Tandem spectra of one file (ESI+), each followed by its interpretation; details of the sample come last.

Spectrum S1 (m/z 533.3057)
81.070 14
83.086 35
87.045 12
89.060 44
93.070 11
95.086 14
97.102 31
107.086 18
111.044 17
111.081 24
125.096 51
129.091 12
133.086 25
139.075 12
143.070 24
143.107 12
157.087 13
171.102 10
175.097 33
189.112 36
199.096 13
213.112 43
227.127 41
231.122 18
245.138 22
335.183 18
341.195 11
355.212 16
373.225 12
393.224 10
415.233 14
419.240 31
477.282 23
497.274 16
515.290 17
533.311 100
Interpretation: Tentative formulas, best first: C25H45N2O10+ (score 0.36, explains 92%). Small ions: 129.091 C7H13O2+, 125.096 C8H13O+, 111.081 C7H11O+, 111.044 C6H7O2+, 107.086 C8H11+, 97.102 C7H13+, 95.086 C7H11+, 93.070 C7H9+, 89.060 C4H9O2+, 87.045 C4H7O2+, 83.086 C6H11+, 81.070 C6H9+. Often a marker: 89.060 (polyethylene glycol unit); isomers are possible. Retention time: 4.3 min.

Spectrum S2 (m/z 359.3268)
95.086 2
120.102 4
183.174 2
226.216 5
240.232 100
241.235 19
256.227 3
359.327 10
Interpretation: Likely CCCCCCCCCCCC(=O)NCCC[N+](C)(C)CC(O)CO or a close isomer (C20H43N2O3, [M]+). Likely class: Fatty Acyls. Estimated probability 0.74. Retention time: 4.3 min.
Annotated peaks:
  359.327 = C20H43N2O3+ (precursor)
  240.232 = C15H30NO+
  226.216 = C14H28NO+
Chance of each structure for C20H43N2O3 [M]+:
  0.74 CCCCCCCCCCCC(=O)NCCC[N+](C)(C)CC(O)CO
  0.26 none of these

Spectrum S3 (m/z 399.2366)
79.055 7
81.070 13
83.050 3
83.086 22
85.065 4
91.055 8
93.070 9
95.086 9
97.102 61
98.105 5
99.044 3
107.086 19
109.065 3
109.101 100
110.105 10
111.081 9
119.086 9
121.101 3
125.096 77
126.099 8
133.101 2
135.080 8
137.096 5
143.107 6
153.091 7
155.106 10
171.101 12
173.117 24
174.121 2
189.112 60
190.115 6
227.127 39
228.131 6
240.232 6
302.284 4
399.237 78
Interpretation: Ion C21H35O7+, likely [M+H]+ of C21H34O7; structure open. Estimated probability 0.73. Retention time: 4.3 min.
Annotated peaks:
  399.237 = C21H35O7+ (precursor)
  227.127 = C12H19O4+
  189.112 = C9H17O4+
  173.117 = C9H17O3+
  171.101 = C9H15O3+
  155.106 = C9H15O2+
  153.091 = C9H13O2+
  143.107 = C8H15O2+
  137.096 = C9H13O+
  135.080 = C9H11O+
  125.096 = C8H13O+
  119.086 = C9H11+
  111.081 = C7H11O+
  109.101 = C8H13+
  107.086 = C8H11+
  97.102 = C7H13+
  95.086 = C7H11+
  93.070 = C7H9+
  91.055 = C7H7+
  85.065 = C5H9O+
  83.086 = C6H11+
  81.070 = C6H9+
  79.055 = C6H7+

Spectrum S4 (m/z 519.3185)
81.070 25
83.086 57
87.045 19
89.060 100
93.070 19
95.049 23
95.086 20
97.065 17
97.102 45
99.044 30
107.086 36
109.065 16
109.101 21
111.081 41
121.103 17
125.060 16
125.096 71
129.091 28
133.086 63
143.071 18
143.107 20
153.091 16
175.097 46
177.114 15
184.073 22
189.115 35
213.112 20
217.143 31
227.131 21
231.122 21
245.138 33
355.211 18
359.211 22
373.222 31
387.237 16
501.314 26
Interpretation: Tentative formulas, best first: C25H48N2O7P+ (score 0.19, explains 96%). Small ions: 143.071 C7H11O3+, 125.096 C8H13O+, 125.060 C7H9O2+, 111.081 C7H11O+, 109.101 C8H13+, 109.065 C7H9O+, 107.086 C8H11+, 99.044 C5H7O2+, 97.102 C7H13+, 97.065 C6H9O+, 95.086 C7H11+, 95.049 C6H7O+, 93.070 C7H9+, 89.060 C4H9O2+, 87.045 C4H7O2+, 83.086 C6H11+, 81.070 C6H9+. Often a marker: 89.060 (polyethylene glycol unit); isomers are possible. Retention time: 4.3 min.

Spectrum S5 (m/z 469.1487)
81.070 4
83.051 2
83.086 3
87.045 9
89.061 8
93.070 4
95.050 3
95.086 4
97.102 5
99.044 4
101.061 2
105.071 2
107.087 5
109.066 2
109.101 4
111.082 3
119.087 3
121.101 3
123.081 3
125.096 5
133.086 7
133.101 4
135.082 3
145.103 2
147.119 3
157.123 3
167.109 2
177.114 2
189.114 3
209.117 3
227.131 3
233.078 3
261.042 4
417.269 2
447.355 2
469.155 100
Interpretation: Small ions: 157.123 C9H17O2+, 125.096 C8H13O+, 123.081 C8H11O+, 121.101 C9H13+, 109.101 C8H13+, 99.044 C5H7O2+, 97.102 C7H13+, 95.086 C7H11+, 95.050 C6H7O+, 93.070 C7H9+, 87.045 C4H7O2+, 83.086 C6H11+, 81.070 C6H9+. Retention time: 4.3 min.

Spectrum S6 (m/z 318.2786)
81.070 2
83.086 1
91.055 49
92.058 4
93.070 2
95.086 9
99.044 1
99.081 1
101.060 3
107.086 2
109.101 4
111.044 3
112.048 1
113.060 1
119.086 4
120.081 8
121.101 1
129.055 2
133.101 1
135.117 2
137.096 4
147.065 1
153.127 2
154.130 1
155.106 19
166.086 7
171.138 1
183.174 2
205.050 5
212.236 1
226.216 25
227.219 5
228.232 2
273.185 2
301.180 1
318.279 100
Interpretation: Ion C21H36NO+, likely [M]+ of C21H36NO; structure open. Estimated probability 0.85. Retention time: 4.3 min.
Annotated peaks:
  318.279 = C21H36NO+ (precursor)
  228.232 = C14H30NO+
  226.216 = C14H28NO+
  153.127 = C10H17O+
  137.096 = C9H13O+
  120.081 = C8H10N+
  119.086 = C9H11+
  109.101 = C8H13+
  95.086 = C7H11+
  93.070 = C7H9+
  91.055 = C7H7+
Chance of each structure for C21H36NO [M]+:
  0.10 CC(=O)CCCCCCCCCC[N+](C)(C)Cc1ccccc1 (in silico)
  0.90 none of these

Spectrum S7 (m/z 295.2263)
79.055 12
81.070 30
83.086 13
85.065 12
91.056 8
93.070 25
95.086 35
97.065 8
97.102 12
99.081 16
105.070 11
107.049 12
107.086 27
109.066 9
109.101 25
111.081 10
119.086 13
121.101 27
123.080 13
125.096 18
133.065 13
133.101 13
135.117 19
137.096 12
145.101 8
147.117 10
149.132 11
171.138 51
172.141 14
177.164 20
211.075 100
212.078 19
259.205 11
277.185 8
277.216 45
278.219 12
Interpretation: Ion C18H31O3+, likely [M+H]+ of C18H30O3; structure open. Estimated probability 0.84. Retention time: 4.3 min.
Annotated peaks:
  277.216 = C18H29O2+
  259.205 = C18H27O+
  177.164 = C13H21+
  171.138 = C10H19O2+
  149.132 = C11H17+
  147.117 = C11H15+
  145.101 = C11H13+
  137.096 = C9H13O+
  135.117 = C10H15+
  133.065 = C9H9O+
  125.096 = C8H13O+
  123.080 = C8H11O+
  121.101 = C9H13+
  119.086 = C9H11+
  111.081 = C7H11O+
  109.101 = C8H13+
  107.086 = C8H11+
  107.049 = C7H7O+
  105.070 = C8H9+
  99.081 = C6H11O+
  97.102 = C7H13+
  97.065 = C6H9O+
  95.086 = C7H11+
  93.070 = C7H9+
  85.065 = C5H9O+
  83.086 = C6H11+
  81.070 = C6H9+
  79.055 = C6H7+

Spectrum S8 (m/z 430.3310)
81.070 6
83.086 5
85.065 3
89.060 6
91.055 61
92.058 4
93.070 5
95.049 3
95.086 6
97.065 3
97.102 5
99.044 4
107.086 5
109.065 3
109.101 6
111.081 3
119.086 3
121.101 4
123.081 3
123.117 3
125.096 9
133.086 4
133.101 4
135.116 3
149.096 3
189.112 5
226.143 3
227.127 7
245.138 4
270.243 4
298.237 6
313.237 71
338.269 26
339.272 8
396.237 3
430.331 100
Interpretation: Small ions: 125.096 C8H13O+, 121.101 C9H13+, 109.101 C8H13+, 107.086 C8H11+, 99.044 C5H7O2+, 97.102 C7H13+, 95.086 C7H11+, 93.070 C7H9+, 91.055 C7H7+, 89.060 C4H9O2+, 83.086 C6H11+, 81.070 C6H9+. Often a marker: 91.055 (benzyl or tropylium); isomers are possible. Retention time: 4.3 min.

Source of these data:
Source given for the study: environmental samples
Acquired on: Q Exactive
Study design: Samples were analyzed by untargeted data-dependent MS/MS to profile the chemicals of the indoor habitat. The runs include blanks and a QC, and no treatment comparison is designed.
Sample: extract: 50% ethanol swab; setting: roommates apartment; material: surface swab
Data set: MS Human Habitat Group 4
Repository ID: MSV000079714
